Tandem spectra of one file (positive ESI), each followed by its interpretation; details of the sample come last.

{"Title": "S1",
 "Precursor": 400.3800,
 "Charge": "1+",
 "msms": {"50.0457": 2, "52.9250": 2, "61.0584": 2, "63.9260": 3, "80.9480": 6, "82.9450": 3, "111.0442": 3, "113.1528": 3, "118.0727": 3, "128.9591": 3, "129.1708": 3, "186.8750": 3, "191.9693": 3, "219.2484": 3, "311.2939": [100, "C20H39O2+ (loss of C4H11NO)"], "312.2972": 17, "345.7849": 4, "381.0717": 4, "400.3787": [29, "precursor"]}}
Result: The ion is C24H50NO3+. This scan alone may not settle the call. Retention time: 452 s.
Possible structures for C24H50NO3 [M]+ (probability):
  2-hydroxyethyl-dimethyl-(2-octadecanoyloxyethyl)azanium, CCCCCCCCCCCCCCCCCC(=O)OCC[N+](C)(C)CCO (38%)
  other (62%)

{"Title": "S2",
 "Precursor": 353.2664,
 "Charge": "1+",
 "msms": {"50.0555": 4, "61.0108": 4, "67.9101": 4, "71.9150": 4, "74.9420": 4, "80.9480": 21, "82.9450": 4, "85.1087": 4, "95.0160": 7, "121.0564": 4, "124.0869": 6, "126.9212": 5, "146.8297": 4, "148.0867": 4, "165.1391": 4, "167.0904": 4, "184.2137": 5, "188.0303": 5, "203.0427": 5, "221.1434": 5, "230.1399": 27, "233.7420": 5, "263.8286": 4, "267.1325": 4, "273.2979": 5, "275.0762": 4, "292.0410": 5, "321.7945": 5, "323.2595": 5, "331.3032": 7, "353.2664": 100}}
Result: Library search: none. No formula scored well. Neutral losses: HPO3 to 273.2979. Small ions: 165.1391 C10H17N2+. Retention time: 414 s.

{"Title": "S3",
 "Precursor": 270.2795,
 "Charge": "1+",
 "msms": {"54.0368": 1, "57.0704": [19, "C4H9+"], "70.0102": 2, "71.0858": [28, "C5H11+ (loss of C12H25NO)"], "80.9480": 4, "82.9449": 2, "83.8804": 1, "91.8620": 2, "94.0332": 2, "108.0436": 1, "153.8516": 2, "157.8961": 2, "158.1540": [32, "C9H20NO+ (loss of C8H16)"], "178.0469": 2, "178.8641": 2, "208.1625": 2, "230.1402": 2, "270.2790": [100, "precursor"]}}
Result: Likely formula C17H35NO ([M+H]+, ion C17H36NO+). This scan alone may not settle the call. Retention time: 470 s.
Possible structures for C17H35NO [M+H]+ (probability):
  N,N-bis(2-ethylhexyl)formamide, CCCCC(CC)CN(C=O)CC(CC)CCCC (22%)
  N-octylnonanamide, CCCCCCCCNC(=O)CCCCCCCC (6%)
  N,N-dioctylformamide, CCCCCCCCN(C=O)CCCCCCCC (4%)
  other (68%)

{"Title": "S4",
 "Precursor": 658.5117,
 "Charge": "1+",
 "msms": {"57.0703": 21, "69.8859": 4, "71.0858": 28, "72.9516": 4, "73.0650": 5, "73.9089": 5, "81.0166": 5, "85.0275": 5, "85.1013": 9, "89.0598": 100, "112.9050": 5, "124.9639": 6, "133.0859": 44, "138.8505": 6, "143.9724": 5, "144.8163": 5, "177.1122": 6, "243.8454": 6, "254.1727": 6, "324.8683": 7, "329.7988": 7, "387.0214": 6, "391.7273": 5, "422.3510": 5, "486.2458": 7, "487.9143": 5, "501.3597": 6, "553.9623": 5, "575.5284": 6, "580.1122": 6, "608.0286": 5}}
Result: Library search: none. No formula scored well. Small ions: 89.0598 C4H9O2+, 85.1013 C6H13+, 71.0858 C5H11+, 57.0703 C4H9+. Possible markers: 89.0598 (polyethylene glycol unit). Retention time: 443 s.

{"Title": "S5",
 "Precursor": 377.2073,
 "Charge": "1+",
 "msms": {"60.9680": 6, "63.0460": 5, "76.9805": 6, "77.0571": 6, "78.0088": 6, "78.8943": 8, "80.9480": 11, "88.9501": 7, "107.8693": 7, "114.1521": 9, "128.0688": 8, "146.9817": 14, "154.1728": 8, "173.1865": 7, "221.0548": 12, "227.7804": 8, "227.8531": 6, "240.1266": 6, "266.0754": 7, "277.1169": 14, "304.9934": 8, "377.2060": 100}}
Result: The ion is C16H35NaO6P+. This scan alone may not settle the call. Retention time: 386 s.

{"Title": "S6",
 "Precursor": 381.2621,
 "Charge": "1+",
 "msms": {"54.8930": 1, "80.9480": 1, "109.0958": 1, "152.1210": 1, "158.9556": 1, "171.0627": [45, "C6H12NaO4+"], "173.0785": [5, "C6H14NaO4+"], "199.1086": 2, "212.0920": 1, "381.2611": [100, "precursor"]}}
Result: Ion formula probably C20H38NaO5+. Retention time: 334 s.

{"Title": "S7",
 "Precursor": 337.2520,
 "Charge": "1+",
 "msms": {"59.0300": 4, "80.9479": 11, "95.0321": 5, "95.0855": [8, "C7H11+"], "96.1287": 5, "96.9634": 5, "102.1245": 6, "107.0854": [6, "C8H11+"], "116.1473": 5, "118.8899": 5, "121.1436": 5, "130.1556": 6, "141.9179": 6, "143.0857": [5, "C11H11+ (loss of C13H22O)"], "198.1710": 5, "209.1323": [54, "C16H17+ (loss of C8H16O)"], "213.0214": 6, "227.1432": [22, "C16H19O+ (loss of C8H14)"], "232.9284": 6, "311.0550": 6, "319.2422": [36, "C24H31+ (loss of H2O)"], "337.2521": [100, "precursor"]}}
Result: Ion formula probably C24H33O+. Possibly formed in the source. Retention time: 316 s.

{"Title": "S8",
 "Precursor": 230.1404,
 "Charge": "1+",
 "msms": {"51.9814": 1, "58.0655": [1, "C3H8N+ (loss of C9H8N4)"], "61.0743": 1, "74.0407": 1, "78.9407": 1, "82.0653": [1, "C5H8N+ (loss of C7H8N4)"], "84.9598": 7, "102.9703": 2, "115.0297": 1, "115.0407": 1, "119.9798": 1, "120.8667": 1, "124.0869": [13, "C6H10N3+ (loss of C6H6N2)"], "145.9837": 1, "148.0868": [10, "C8H10N3+ (loss of C4H6N2)"], "149.0823": [5, "C7H9N4+ (loss of C5H7N)"], "172.1305": 1, "174.9001": 2, "189.1134": [5, "C10H13N4+ (loss of C2H3N)"], "192.9106": 9, "210.9211": 2, "230.1401": [100, "precursor"]}}
Result: Ion formula probably C12H16N5+. Retention time: 431 s.

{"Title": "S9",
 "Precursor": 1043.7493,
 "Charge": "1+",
 "msms": {"85.0648": [4, "C5H9O+"], "86.0965": [81, "C5H12N+"], "105.0698": [4, "C8H9+"], "107.0854": [6, "C8H11+"], "131.0854": [5, "C10H11+"], "132.1018": [95, "C6H14NO2+"], "133.1011": [4, "C10H13+"], "135.1167": [5, "C10H15+"], "145.1011": [4, "C11H13+"], "147.1167": [5, "C11H15+"], "159.1168": [7, "C12H15+"], "168.1382": [7, "C10H18NO+"], "171.1166": [4, "C13H15+"], "185.1324": 4, "199.1480": [5, "C15H19+"], "201.1634": 4, "209.1324": [25, "C16H17+"], "213.1637": [12, "C16H21+"], "214.1436": [19, "C11H20NO3+"], "223.1481": [5, "C17H19+"], "227.1430": [20, "C16H19O+"], "227.1794": [9, "C17H23+"], "237.1638": [5, "C18H21+"], "241.1952": [6, "C18H25+"], "295.2050": [5, "C21H27O+"], "295.2415": [5, "C22H31+"], "319.2416": [38, "C24H31+"], "337.2522": [62, "C24H33O+"], "338.2555": 5, "422.3412": [6, "C29H44NO+"], "468.3470": [100, "C30H46NO3+"], "469.3506": 14, "486.3575": [40, "C30H48NO4+"], "487.3617": 6, "504.3682": [11, "C30H50NO5+"], "522.3790": 4}}
Result: Ion formula probably C60H103N2O12+. Retention time: 314 s.

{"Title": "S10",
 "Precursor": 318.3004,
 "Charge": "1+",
 "msms": {"80.9480": 5, "88.0757": [8, "C4H10NO+"], "106.9235": 4, "107.9507": 4, "110.9839": 5, "114.9547": 4, "115.8937": 5, "148.9105": 4, "188.9183": 6, "206.9288": 10, "221.0691": 5, "224.9395": 24, "256.2635": [58, "C16H34NO+ (loss of C2H6O2)"], "300.2891": [7, "C18H38NO2+ (loss of H2O)"], "304.0420": 5, "308.7638": 5, "309.8243": 5, "318.3001": [100, "precursor"]}}
Result: Likely formula C18H39NO3 ([M+H]+, ion C18H40NO3+). Retention time: 303 s.

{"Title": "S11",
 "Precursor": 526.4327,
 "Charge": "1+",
 "msms": {"52.9057": 5, "55.9423": 6, "57.0703": [15, "C4H9+"], "58.9695": 6, "62.8863": 6, "71.0858": [12, "C5H11+"], "80.9481": 7, "85.1013": [10, "C6H13+"], "89.0597": 100, "90.9691": 5, "103.8482": 6, "108.0790": 6, "111.0429": [7, "C6H7O2+"], "129.0911": [6, "C7H13O2+"], "133.0860": 53, "177.1121": 12, "269.3094": 6, "314.6986": 7, "321.1190": 7, "325.1091": 6, "327.2014": [8, "C14H31O8+ (loss of C13H29N)"], "363.9491": 7, "488.9861": 7, "509.6579": 8}}
Result: Tentatively CCCCCCCCCCCCCOCCOCCOCCOCCOCCOCCOCCO or a related isomer (C27H56O8, [M+NH4]+). Retention time: 446 s.
Possible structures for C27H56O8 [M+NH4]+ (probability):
  CCCCCCCCCCCCCOCCOCCOCCOCCOCCOCCOCCO (67%)
  CC(C)CCCCCCCCCCOCCOCCOCCOCCOCCOCCOCCO (4%)
  other (29%)

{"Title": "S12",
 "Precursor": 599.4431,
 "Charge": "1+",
 "msms": {"51.9854": 4, "54.9342": 5, "68.9108": 6, "69.0702": [9, "C5H9+"], "71.9324": 4, "72.9143": 4, "76.0855": 4, "86.0964": [100, "C5H12N+"], "119.9532": 5, "127.0717": 5, "140.1069": [6, "C8H14NO+"], "170.1174": [38, "C9H16NO2+"], "234.8409": 5, "337.2523": [27, "C24H33O+"], "350.3248": 7, "407.3833": 6, "422.3412": [22, "C29H44NO+ (loss of C7H15NO4)"], "424.6928": 6, "450.3363": [9, "C30H44NO2+ (loss of C6H15NO3)"], "456.9641": 6, "468.3467": [10, "C30H46NO3+ (loss of C6H13NO2)"], "543.9235": 6, "592.9601": 7}}
Result: Ion formula probably C36H59N2O5+. Retention time: 345 s.

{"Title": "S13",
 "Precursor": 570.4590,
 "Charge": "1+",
 "msms": {"51.0271": 4, "57.0703": [20, "C4H9+"], "64.9048": 5, "64.9778": 7, "65.9163": 5, "71.0717": 4, "71.0858": [8, "C5H11+"], "80.9479": 5, "85.1013": [11, "C6H13+"], "89.0597": [100, "C4H9O2+"], "92.0125": 6, "108.9415": 6, "133.0859": [62, "C6H13O3+"], "141.1683": 5, "144.8853": 5, "154.0650": [5, "C11H8N+"], "166.8979": 5, "177.1123": [8, "C8H17O4+"], "239.8507": 5, "258.8991": 5, "263.7210": 5, "345.3993": 5, "371.6740": 6, "425.1052": 6, "428.0952": 6}}
Result: Tentatively CCCCCCCCCCCCCOCCOCCOCCOCCOCCOCCOCCOCCO or a related isomer (C29H60O9, [M+NH4]+). Retention time: 445 s.
Possible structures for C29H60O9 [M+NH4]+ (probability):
  CCCCCCCCCCCCCOCCOCCOCCOCCOCCOCCOCCOCCO (51%)
  CC(C)CCCCCCCCCCOCCOCCOCCOCCOCCOCCOCCOCCO (5%)
  CCCCCCCCCCCC(C)OCCOCCOCCOCCOCCOCCOCCOCCO (4%)
  other (40%)

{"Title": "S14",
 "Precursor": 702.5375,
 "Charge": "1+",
 "msms": {"57.0703": [12, "C4H9+"], "67.0197": 6, "71.0858": [26, "C5H11+"], "72.0007": 6, "73.0650": [8, "C4H9O+"], "85.1012": [7, "C6H13+"], "87.0441": [8, "C4H7O2+"], "89.0597": [100, "C4H9O2+"], "107.0703": [7, "C4H11O3+"], "111.0528": 6, "115.1455": 6, "117.0910": [9, "C6H13O2+"], "133.0860": [41, "C6H13O3+"], "138.9895": 6, "177.1121": [11, "C8H17O4+"], "223.0468": 7, "242.1481": 10, "267.7447": 8, "285.9243": 7, "312.7321": 6, "333.1099": 7, "372.0959": 7, "380.4264": [6, "C26H54N+"], "419.2679": 7, "442.9954": 7, "449.4301": 7, "462.9824": 8, "514.9425": 7, "521.1718": 7, "552.8798": 8, "582.3455": 7, "589.0083": 7, "634.4882": [7, "C34H68NO9+ (loss of CH8O3)"], "675.5419": 7, "694.5373": 6}}
Result: Tentatively CCCCCCCCCCCCCOCCOCCOCCOCCOCCOCCOCCOCCOCCOCCOCCO or a related isomer (C35H72O12, [M+NH4]+). Class: Organooxygen compounds. Retention time: 442 s.
Possible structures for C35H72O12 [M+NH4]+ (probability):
  CCCCCCCCCCCCCOCCOCCOCCOCCOCCOCCOCCOCCOCCOCCOCCO (14%)
  other (86%)

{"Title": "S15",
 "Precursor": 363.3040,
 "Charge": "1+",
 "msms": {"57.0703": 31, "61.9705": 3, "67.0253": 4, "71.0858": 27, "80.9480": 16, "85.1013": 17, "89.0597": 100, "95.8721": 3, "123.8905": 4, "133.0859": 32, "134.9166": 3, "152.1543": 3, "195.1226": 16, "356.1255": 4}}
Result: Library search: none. No formula scored well. Small ions: 89.0597 C4H9O2+, 85.1013 C6H13+, 71.0858 C5H11+, 57.0703 C4H9+. Possible markers: 89.0597 (polyethylene glycol unit). Retention time: 429 s.

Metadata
Mass spectrometer: Q Exactive
Material: cholic acid conjugated with Ile
Method: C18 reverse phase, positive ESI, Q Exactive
Run type: standard
Title: ONR Primary Bile acids
